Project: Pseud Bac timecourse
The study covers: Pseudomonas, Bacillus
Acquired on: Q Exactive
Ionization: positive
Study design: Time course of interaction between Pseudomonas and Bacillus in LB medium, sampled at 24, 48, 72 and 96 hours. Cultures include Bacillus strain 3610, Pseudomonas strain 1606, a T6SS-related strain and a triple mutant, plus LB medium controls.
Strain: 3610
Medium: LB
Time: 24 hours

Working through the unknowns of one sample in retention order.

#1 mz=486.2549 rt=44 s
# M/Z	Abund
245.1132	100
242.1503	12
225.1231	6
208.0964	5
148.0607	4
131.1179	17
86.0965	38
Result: Best ion formula, uncertain: C21H36N5O8+. (p = 0.82)

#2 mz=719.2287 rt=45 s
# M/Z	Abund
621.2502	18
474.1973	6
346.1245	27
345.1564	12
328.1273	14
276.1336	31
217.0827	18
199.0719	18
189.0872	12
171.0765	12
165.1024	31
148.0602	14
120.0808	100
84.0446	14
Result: Losses from the precursor: H3PO4 to 621.2502. Tentatively NC(=O)CCC(NC(=O)C(N)Cc1ccccc1)C(=O)NC(COP(=O)(O)O)C(=O)NC(CCC(=O)O)C(=O)NC(CCC(=O)O)C(=O)O or a related isomer (C27H39N6O15P, [M+H]+). (p = 0.52).
Structure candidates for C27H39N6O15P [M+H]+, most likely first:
0.26 NC(=O)CCC(NC(=O)C(N)Cc1ccccc1)C(=O)NC(COP(=O)(O)O)C(=O)NC(CCC(=O)O)C(=O)NC(CCC(=O)O)C(=O)O
0.74 something else

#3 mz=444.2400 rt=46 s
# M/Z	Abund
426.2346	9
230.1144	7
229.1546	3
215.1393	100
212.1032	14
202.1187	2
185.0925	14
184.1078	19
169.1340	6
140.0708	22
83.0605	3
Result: Fragments with one fitting formula: 169.1340 C9H17N2O+, 140.0708 C7H10NO2+. No confident formula. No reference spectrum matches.

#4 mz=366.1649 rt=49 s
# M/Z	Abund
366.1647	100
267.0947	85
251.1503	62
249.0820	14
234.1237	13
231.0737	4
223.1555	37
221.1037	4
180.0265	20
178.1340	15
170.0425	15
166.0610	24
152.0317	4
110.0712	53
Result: Losses from the precursor: C5H8O4 to 234.1237. Main product ions: 267.0947 C10H16N2NaO5+, 180.0265 C6H7NNaO4+, 178.1340 C10H16N3+, 170.0425 C5H9NNaO4+, 166.0610 C7H8N3O2+, 110.0712 C5H8N3+. C15H25N3NaO6+; most likely C15H25N3O6 as [M+Na]+. No structure assigned. (p = 0.86).
Structure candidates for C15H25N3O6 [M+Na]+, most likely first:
0.49 Pro-Glu-Val, CC(C)C(NC(=O)C(CCC(=O)O)NC(=O)C1CCCN1)C(=O)O
0.51 something else

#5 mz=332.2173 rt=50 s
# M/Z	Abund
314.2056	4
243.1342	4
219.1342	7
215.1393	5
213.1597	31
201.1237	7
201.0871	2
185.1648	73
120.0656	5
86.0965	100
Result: Tentatively Leu-Val-Thr, CC(C)CC(N)C(=O)NC(C(=O)NC(C(=O)O)C(C)O)C(C)C or a related isomer (C15H29N3O5, [M+H]+). (p = 0.51).
Structure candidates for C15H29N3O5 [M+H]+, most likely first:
0.09 Leu-Val-Thr, CC(C)CC(N)C(=O)NC(C(=O)NC(C(=O)O)C(C)O)C(C)C
0.05 Val-Leu-Thr, CC(C)CC(NC(=O)C(N)C(C)C)C(=O)NC(C(=O)O)C(C)O
0.04 Ile-Val-Thr, CCC(C)C(N)C(=O)NC(C(=O)NC(C(=O)O)C(C)O)C(C)C
0.82 something else

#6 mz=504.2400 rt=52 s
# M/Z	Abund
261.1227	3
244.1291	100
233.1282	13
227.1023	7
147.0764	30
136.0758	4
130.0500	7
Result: Fragments with one fitting formula: 147.0764 C5H11N2O3+, 130.0500 C5H8NO3+. Formula candidates: C18H38N3O13+ (97% of fragment height). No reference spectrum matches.

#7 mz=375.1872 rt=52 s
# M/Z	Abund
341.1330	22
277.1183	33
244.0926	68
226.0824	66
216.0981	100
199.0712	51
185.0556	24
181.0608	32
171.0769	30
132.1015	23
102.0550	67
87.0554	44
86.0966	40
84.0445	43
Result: Tentatively Asn-Glu-Ile, CCC(C)C(NC(=O)C(CCC(=O)O)NC(=O)C(N)CC(N)=O)C(=O)O or a related isomer (C15H26N4O7, [M+H]+). (p = 0.50).
Structure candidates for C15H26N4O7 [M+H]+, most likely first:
0.07 Asn-Glu-Ile, CCC(C)C(NC(=O)C(CCC(=O)O)NC(=O)C(N)CC(N)=O)C(=O)O
0.06 Asn-Glu-Leu, CC(C)CC(NC(=O)C(CCC(=O)O)NC(=O)C(N)CC(N)=O)C(=O)O
0.87 something else

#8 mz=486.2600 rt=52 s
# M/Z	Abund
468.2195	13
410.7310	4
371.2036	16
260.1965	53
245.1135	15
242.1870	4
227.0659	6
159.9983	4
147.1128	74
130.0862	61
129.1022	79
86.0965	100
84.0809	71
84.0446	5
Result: Fragments with one fitting formula: 147.1128 C6H15N2O2+, 130.0862 C6H12NO2+, 129.1022 C6H13N2O+, 86.0965 C5H12N+, 84.0809 C5H10N+. Formula candidates: C26H36N3O6+ (84% of fragment height). Top candidate: [M+H]+ of C26H35N3O6. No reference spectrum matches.
